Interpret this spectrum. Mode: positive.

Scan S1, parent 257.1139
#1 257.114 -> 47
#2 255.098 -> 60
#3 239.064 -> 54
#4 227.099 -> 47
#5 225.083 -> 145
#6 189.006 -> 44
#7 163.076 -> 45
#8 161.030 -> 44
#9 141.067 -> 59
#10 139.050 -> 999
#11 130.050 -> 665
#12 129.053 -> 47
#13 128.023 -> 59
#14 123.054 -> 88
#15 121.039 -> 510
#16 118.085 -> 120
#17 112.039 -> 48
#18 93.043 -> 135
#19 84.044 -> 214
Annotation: Tentative formulas, best first: C11H17N2O5+ (score 0.55, explains 81%). If right, neutral C11H16N2O5, [M+H]+. Assuming C11H17N2O5+: main product ions: 163.076 C10H11O2+, 141.067 C6H9N2O2+, 139.050 C6H7N2O2+, 130.050 C5H8NO3+, 123.054 C6H7N2O+, 121.039 C6H5N2O+, 118.085 C5H12NO2+, 112.039 C5H6NO2+, 93.043 C5H5N2+, 84.044 C4H6NO+. It comes off at 0.3 min.

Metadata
Sample origin: Homo sapiens
Acquired on: maXis
Preparation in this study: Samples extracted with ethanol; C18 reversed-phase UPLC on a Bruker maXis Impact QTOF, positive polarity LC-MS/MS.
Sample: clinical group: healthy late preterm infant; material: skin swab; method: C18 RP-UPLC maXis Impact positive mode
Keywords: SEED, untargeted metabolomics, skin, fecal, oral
